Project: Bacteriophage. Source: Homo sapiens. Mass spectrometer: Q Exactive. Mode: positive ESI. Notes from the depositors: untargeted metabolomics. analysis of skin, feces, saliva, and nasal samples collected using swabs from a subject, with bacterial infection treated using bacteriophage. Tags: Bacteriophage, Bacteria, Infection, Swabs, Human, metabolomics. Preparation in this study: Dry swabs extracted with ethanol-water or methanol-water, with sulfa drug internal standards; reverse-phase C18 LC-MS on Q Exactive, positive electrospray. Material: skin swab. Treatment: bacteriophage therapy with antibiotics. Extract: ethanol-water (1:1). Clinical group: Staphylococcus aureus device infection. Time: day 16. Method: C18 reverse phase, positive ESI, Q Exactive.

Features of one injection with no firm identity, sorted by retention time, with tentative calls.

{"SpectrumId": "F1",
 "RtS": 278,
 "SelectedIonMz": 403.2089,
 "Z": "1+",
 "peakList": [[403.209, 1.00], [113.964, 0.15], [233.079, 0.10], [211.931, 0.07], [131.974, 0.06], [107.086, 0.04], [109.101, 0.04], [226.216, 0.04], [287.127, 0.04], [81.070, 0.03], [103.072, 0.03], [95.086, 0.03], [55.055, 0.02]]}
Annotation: Tentative composition C21H32NaO6+. A better scan would help confirm this.

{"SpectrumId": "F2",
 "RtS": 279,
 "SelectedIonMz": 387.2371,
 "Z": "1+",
 "peakList": [[125.096, 1.00, "C8H13O+"], [97.101, 0.96, "C7H13+"], [189.112, 0.59, "C9H17O4+"], [341.131, 0.51], [387.241, 0.37, "C20H35O7+ precursor"], [190.953, 0.36], [172.943, 0.35], [55.055, 0.33, "C4H7+"], [83.086, 0.30, "C6H11+"], [107.086, 0.29, "C8H11+"], [79.054, 0.26, "C6H7+"], [81.070, 0.15, "C6H9+"], [143.107, 0.14, "C8H15O2+"], [67.055, 0.13, "C5H7+"], [171.101, 0.13, "C9H15O3+"], [323.120, 0.12], [69.070, 0.11, "C5H9+"], [154.932, 0.10], [153.090, 0.09, "C9H13O2+"], [227.127, 0.09, "C12H19O4+"], [69.034, 0.08, "C4H5O+"], [199.132, 0.08, "C11H19O3+"], [369.229, 0.07], [135.080, 0.07, "C9H11O+"], [245.139, 0.07, "C12H21O5+"], [359.141, 0.07], [83.049, 0.06, "C5H7O+"], [56.965, 0.04]]}
Annotation: The ion is C20H35O7+. A better scan would help confirm this.

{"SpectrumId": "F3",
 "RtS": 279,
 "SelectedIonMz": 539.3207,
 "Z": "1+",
 "peakList": [[189.112, 1.00, "C9H17O4+"], [125.096, 0.94, "C8H13O+"], [97.101, 0.70, "C7H13+"], [153.091, 0.34, "C9H13O2+"], [227.128, 0.30, "C12H19O4+"], [107.085, 0.24, "C8H11+"], [539.324, 0.24, "C29H47O9+ precursor"], [67.055, 0.21, "C5H7+"], [83.086, 0.21, "C6H11+"], [55.055, 0.20, "C4H7+"], [79.054, 0.16, "C6H7+"], [143.107, 0.15, "C8H15O2+"], [171.101, 0.15, "C9H15O3+"], [81.070, 0.14, "C6H9+"], [109.101, 0.14, "C8H13+"], [369.228, 0.12, "C20H33O6+"], [135.080, 0.12, "C9H11O+"], [93.070, 0.09, "C7H9+"], [69.034, 0.09, "C4H5O+"], [59.050, 0.08, "C3H7O+"], [95.086, 0.08, "C7H11+"], [69.070, 0.08, "C5H9+"], [117.070, 0.07, "C9H9+"], [123.080, 0.05, "C8H11O+"], [245.138, 0.05, "C12H21O5+"], [111.081, 0.04, "C7H11O+"], [259.169, 0.04, "C17H23O2+"], [387.238, 0.04, "C20H35O7+"]]}
Annotation: Tentative composition C29H47O9+. This ion alone may not settle the call.

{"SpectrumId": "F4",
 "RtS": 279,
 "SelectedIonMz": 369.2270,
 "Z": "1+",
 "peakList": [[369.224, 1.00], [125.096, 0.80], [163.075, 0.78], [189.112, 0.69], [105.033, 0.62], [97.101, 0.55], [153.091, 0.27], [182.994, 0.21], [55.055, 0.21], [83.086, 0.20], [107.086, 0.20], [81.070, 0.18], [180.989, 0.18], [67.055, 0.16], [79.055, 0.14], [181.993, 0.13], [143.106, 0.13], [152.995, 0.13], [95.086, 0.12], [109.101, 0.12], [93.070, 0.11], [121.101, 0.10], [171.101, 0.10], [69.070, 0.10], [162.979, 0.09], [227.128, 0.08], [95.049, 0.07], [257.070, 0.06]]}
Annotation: Tentative formulas, best first: C20H33O6+ (score 0.60, explains 80%). If C20H33O6+: fragments: 227.128 C12H19O4+, 189.112 C9H17O4+, 171.101 C9H15O3+, 163.075 C10H11O2+, 153.091 C9H13O2+, 143.106 C8H15O2+, 125.096 C8H13O+, 121.101 C9H13+, 109.101 C8H13+, 107.086 C8H11+, 105.033 C7H5O+, 97.101 C7H13+, 95.086 C7H11+, 95.049 C6H7O+, 93.070 C7H9+, 83.086 C6H11+, 81.070 C6H9+, 79.055 C6H7+, 69.070 C5H9+, 67.055 C5H7+, 55.055 C4H7+.

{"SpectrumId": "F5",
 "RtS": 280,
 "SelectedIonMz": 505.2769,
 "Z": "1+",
 "peakList": [[317.173, 1.00, "C17H26NaO4+"], [505.280, 0.30, "C26H42NaO8+ precursor"], [109.101, 0.18, "C8H13+"], [125.096, 0.17, "C8H13O+"], [127.112, 0.13, "C8H15O+"], [105.070, 0.10, "C8H9+"], [133.101, 0.10, "C10H13+"], [107.085, 0.10, "C8H11+"], [81.070, 0.10, "C6H9+"], [109.065, 0.10, "C7H9O+"], [163.112, 0.10, "C11H15O+"], [173.133, 0.09, "C13H17+"], [151.111, 0.08, "C10H15O+"], [147.117, 0.08, "C11H15+"], [93.070, 0.08, "C7H9+"], [470.560, 0.08], [59.050, 0.08, "C3H7O+"], [89.060, 0.08, "C4H9O2+"], [123.080, 0.07, "C8H11O+"], [149.096, 0.07, "C10H13O+"], [94.900, 0.07], [97.065, 0.06, "C6H9O+"], [143.107, 0.06, "C8H15O2+"], [195.021, 0.06], [120.024, 0.06], [59.070, 0.05]]}
Annotation: Ion C26H42NaO8+, likely [M+Na]+ of C26H42O8; structure open.

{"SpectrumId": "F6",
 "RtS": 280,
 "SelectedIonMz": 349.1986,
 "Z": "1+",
 "peakList": [[349.198, 1.00, "C18H30NaO5+ precursor"], [180.990, 0.28], [331.189, 0.25, "C18H28NaO4+"], [152.995, 0.12], [162.979, 0.08], [93.070, 0.06, "C7H9+"], [123.080, 0.06, "C8H11O+"], [95.085, 0.06, "C7H11+"], [233.116, 0.05], [81.070, 0.05, "C6H9+"], [67.055, 0.05, "C5H7+"], [69.034, 0.04, "C4H5O+"], [313.218, 0.04], [107.085, 0.04, "C8H11+"], [71.086, 0.04, "C5H11+"], [57.070, 0.04, "C4H9+"], [99.080, 0.04, "C6H11O+"], [83.049, 0.04, "C5H7O+"], [313.183, 0.03], [119.086, 0.03, "C9H11+"], [192.949, 0.03], [85.118, 0.03], [128.098, 0.03], [55.055, 0.03, "C4H7+"]]}
Annotation: Ion C18H30NaO5+, likely [M+Na]+ of C18H30O5; structure open.

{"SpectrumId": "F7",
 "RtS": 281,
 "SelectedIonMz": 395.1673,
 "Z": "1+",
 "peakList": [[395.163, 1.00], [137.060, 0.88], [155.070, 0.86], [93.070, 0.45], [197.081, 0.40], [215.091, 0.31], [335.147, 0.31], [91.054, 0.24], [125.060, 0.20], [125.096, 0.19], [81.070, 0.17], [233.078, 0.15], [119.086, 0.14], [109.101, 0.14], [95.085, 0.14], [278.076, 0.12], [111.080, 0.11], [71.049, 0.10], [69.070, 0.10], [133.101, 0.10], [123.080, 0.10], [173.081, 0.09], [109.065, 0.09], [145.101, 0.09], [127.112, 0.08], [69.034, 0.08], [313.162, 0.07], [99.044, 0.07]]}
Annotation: Losses from the precursor: C2H4O2 to 335.147. Low-mass fragments fit 173.081 C8H13O4+, 155.070 C8H11O3+, 145.101 C11H13+, 133.101 C10H13+, 127.112 C8H15O+, 125.096 C8H13O+, 125.060 C7H9O2+, 123.080 C8H11O+, 111.080 C7H11O+, 109.101 C8H13+, 109.065 C7H9O+, 99.044 C5H7O2+, 95.085 C7H11+, 93.070 C7H9+, 91.054 C7H7+, 81.070 C6H9+, 71.049 C4H7O+, 69.070 C5H9+, 69.034 C4H5O+. Tentative formulas, best first: C18H28NaO8+ (score 0.22, explains 96%).

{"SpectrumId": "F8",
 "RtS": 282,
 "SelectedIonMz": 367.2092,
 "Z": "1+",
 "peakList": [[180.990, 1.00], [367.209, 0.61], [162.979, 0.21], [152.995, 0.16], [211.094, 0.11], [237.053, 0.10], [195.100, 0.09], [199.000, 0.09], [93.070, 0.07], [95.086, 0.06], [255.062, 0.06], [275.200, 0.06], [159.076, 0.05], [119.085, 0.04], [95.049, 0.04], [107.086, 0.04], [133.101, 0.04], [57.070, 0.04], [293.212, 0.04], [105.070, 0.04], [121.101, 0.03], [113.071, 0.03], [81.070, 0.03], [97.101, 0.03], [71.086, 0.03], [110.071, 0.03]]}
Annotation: Tentative composition C18H32NaO6+.

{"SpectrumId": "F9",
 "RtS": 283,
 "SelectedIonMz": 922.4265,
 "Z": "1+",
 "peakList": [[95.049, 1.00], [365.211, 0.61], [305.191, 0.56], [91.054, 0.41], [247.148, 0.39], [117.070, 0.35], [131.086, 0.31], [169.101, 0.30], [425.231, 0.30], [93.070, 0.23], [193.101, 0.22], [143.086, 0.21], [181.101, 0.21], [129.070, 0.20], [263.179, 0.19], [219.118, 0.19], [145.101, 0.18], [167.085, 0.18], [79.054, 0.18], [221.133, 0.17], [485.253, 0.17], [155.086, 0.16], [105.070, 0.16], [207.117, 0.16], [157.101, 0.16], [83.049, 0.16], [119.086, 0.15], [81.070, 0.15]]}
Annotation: Low-mass fragments fit 169.101 C13H13+, 157.101 C12H13+, 155.086 C12H11+, 145.101 C11H13+, 143.086 C11H11+, 131.086 C10H11+, 129.070 C10H9+, 119.086 C9H11+, 117.070 C9H9+, 105.070 C8H9+, 95.049 C6H7O+, 93.070 C7H9+, 91.054 C7H7+, 83.049 C5H7O+, 81.070 C6H9+, 79.054 C6H7+.

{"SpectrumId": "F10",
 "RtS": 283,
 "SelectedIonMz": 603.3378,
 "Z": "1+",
 "peakList": [[227.128, 1.00, "C12H19O4+"], [125.096, 0.76, "C8H13O+"], [189.112, 0.67, "C9H17O4+"], [97.101, 0.52, "C7H13+"], [415.233, 0.40, "C21H35O8+"], [397.223, 0.35, "C21H33O7+"], [153.091, 0.26, "C9H13O2+"], [107.086, 0.16, "C8H11+"], [83.086, 0.13, "C6H11+"], [171.101, 0.11, "C9H15O3+"], [245.138, 0.10, "C12H21O5+"], [55.055, 0.09, "C4H7+"], [67.055, 0.08, "C5H7+"], [135.080, 0.07, "C9H11O+"], [143.107, 0.06, "C8H15O2+"], [379.211, 0.06, "C21H31O6+"], [93.070, 0.06, "C7H9+"], [69.034, 0.06, "C4H5O+"], [79.054, 0.06, "C6H7+"], [81.070, 0.05, "C6H9+"], [567.320, 0.04], [109.101, 0.04]]}
Annotation: Tentative composition C30H51O12+.

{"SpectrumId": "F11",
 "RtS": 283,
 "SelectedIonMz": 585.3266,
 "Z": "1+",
 "peakList": [[125.096, 1.00, "C8H13O+"], [189.112, 0.86, "C9H17O4+"], [97.101, 0.81, "C7H13+"], [227.128, 0.49, "C12H19O4+"], [397.223, 0.35, "C21H33O7+"], [153.091, 0.31, "C9H13O2+"], [107.086, 0.27, "C8H11+"], [83.086, 0.26, "C6H11+"], [55.055, 0.21, "C4H7+"], [67.055, 0.16, "C5H7+"], [171.101, 0.16, "C9H15O3+"], [245.138, 0.13, "C12H21O5+"], [379.212, 0.10, "C21H31O6+"], [135.080, 0.09, "C9H11O+"], [81.070, 0.09, "C6H9+"], [69.034, 0.09, "C4H5O+"], [79.054, 0.08, "C6H7+"], [69.070, 0.08, "C5H9+"], [93.070, 0.08, "C7H9+"], [109.101, 0.07, "C8H13+"], [585.323, 0.05, "C30H49O11+ precursor"], [143.107, 0.05, "C8H15O2+"], [111.080, 0.04], [95.085, 0.04], [415.229, 0.03], [109.065, 0.03], [305.175, 0.03], [117.070, 0.03]]}
Annotation: Tentative composition C30H49O11+.

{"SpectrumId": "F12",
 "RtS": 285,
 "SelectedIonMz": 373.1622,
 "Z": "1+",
 "peakList": [[373.162, 1.00, "C19H26NaO6+ precursor"], [254.248, 0.20], [217.120, 0.16, "C12H18NaO2+"], [109.101, 0.06, "C8H13+"], [81.070, 0.06, "C6H9+"], [159.077, 0.04], [93.070, 0.04, "C7H9+"], [97.101, 0.04, "C7H13+"], [83.085, 0.04, "C6H11+"], [107.086, 0.03, "C8H11+"], [123.117, 0.03, "C9H15+"], [71.086, 0.03, "C5H11+"], [259.130, 0.03, "C14H20NaO3+"], [133.101, 0.03, "C10H13+"], [95.086, 0.03, "C7H11+"], [265.987, 0.02], [69.070, 0.02, "C5H9+"], [295.762, 0.02], [216.152, 0.02, "C15H20O+•"], [149.133, 0.02, "C11H17+"], [191.106, 0.02, "C12H15O2+"], [97.065, 0.02, "C6H9O+"], [55.055, 0.02, "C4H7+"], [59.050, 0.02, "C3H7O+"]]}
Annotation: Tentative composition C19H26NaO6+.

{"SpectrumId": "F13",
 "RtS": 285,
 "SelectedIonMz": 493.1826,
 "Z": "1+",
 "peakList": [[493.183, 1.00, "C26H30NaO8+ precursor"], [107.086, 0.10, "C8H11+"], [93.070, 0.06, "C7H9+"], [109.101, 0.06, "C8H13+"], [81.070, 0.06, "C6H9+"], [135.080, 0.06, "C9H11O+"], [95.085, 0.06, "C7H11+"], [89.060, 0.05, "C4H9O2+"], [99.044, 0.05, "C5H7O2+"], [127.112, 0.05, "C8H15O+"], [123.080, 0.05, "C8H11O+"], [133.101, 0.05, "C10H13+"], [147.117, 0.05, "C11H15+"], [125.096, 0.05, "C8H13O+"], [335.220, 0.05], [83.086, 0.04, "C6H11+"], [91.055, 0.04, "C7H7+"], [109.073, 0.04]]}
Annotation: Tentative composition C26H30NaO8+. A better scan would help confirm this.

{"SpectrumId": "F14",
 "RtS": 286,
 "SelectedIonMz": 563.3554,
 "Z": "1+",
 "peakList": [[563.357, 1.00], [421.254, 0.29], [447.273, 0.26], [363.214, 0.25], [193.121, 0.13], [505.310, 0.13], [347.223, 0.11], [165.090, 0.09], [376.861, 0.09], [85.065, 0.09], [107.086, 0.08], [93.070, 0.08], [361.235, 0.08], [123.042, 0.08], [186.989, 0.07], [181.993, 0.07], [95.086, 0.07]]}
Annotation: Tentative composition C30H52NaO8+.

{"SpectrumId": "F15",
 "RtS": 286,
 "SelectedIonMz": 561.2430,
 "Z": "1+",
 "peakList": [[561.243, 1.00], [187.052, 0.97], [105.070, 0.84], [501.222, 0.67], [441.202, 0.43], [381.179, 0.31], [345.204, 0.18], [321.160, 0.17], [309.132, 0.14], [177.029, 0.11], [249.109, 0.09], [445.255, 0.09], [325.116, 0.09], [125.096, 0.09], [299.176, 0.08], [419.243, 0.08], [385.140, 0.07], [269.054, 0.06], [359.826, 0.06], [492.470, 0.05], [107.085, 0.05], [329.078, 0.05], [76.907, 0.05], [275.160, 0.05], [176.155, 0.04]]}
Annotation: Losses from the precursor: C2H4O2 to 501.222, C6H12O6 to 381.179. Low-mass fragments fit 125.096 C8H13O+, 105.070 C8H9+.

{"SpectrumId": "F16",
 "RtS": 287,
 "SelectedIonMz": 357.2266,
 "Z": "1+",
 "peakList": [[83.086, 1.00, "C6H11+"], [57.070, 0.93, "C4H9+"], [175.097, 0.53, "C8H15O4+"], [127.112, 0.51, "C8H15O+"], [111.080, 0.48, "C7H11O+"], [157.086, 0.21, "C8H13O3+"], [109.101, 0.20, "C8H13+"], [55.055, 0.16, "C4H7+"], [67.055, 0.15, "C5H7+"], [213.111, 0.14, "C11H17O4+"], [69.070, 0.13, "C5H9+"], [129.091, 0.13, "C7H13O2+"], [95.085, 0.10, "C7H11+"], [139.075, 0.06, "C8H11O2+"], [93.070, 0.05, "C7H9+"], [84.081, 0.05], [107.085, 0.04, "C8H11+"], [81.070, 0.04], [135.117, 0.04], [97.065, 0.04], [87.081, 0.04], [133.101, 0.03], [157.098, 0.03], [121.064, 0.03]]}
Annotation: Tentative composition C19H33O6+.

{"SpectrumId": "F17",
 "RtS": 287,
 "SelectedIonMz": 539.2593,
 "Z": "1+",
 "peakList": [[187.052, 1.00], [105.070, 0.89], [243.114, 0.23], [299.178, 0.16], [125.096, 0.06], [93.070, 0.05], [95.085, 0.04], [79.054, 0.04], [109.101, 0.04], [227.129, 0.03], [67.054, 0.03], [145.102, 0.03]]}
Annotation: Low-mass fragments fit 125.096 C8H13O+, 105.070 C8H9+, 93.070 C7H9+.

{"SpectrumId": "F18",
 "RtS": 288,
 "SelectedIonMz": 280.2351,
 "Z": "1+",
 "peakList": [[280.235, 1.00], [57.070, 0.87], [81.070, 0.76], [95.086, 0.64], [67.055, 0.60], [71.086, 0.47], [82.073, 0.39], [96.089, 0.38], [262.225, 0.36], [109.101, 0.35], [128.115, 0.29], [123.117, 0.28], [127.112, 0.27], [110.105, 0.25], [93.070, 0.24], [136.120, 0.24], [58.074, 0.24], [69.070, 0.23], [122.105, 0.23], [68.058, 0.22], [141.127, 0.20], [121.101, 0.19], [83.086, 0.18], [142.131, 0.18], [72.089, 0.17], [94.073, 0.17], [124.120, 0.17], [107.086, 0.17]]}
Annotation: The ion is C18H31O2+. The selected precursor is its M+1 isotope peak.

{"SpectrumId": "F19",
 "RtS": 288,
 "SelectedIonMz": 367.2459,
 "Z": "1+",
 "peakList": [[367.248, 1.00, "C19H36NaO5+ precursor"], [293.211, 0.90, "C18H29O3+"], [180.990, 0.63], [223.095, 0.31, "C10H16NaO4+"], [71.086, 0.29, "C5H11+"], [211.094, 0.28, "C9H16NaO4+"], [81.070, 0.21, "C6H9+"], [275.200, 0.19, "C18H27O2+"], [109.101, 0.18, "C8H13+"], [69.070, 0.18, "C5H9+"], [349.236, 0.17, "C19H34NaO4+"], [99.080, 0.17, "C6H11O+"], [93.070, 0.17, "C7H9+"], [125.096, 0.17, "C8H13O+"], [107.085, 0.16, "C8H11+"], [95.085, 0.15, "C7H11+"], [121.101, 0.13, "C9H13+"], [177.128, 0.13, "C12H17O+"], [97.101, 0.13, "C7H13+"], [55.055, 0.13, "C4H7+"], [67.055, 0.13, "C5H7+"], [159.076, 0.12], [105.070, 0.12, "C8H9+"], [152.996, 0.12], [151.111, 0.12, "C10H15O+"], [133.101, 0.11, "C10H13+"], [163.112, 0.10, "C11H15O+"], [162.979, 0.10]]}
Annotation: Tentative composition C19H36NaO5+. This ion alone may not settle the call.
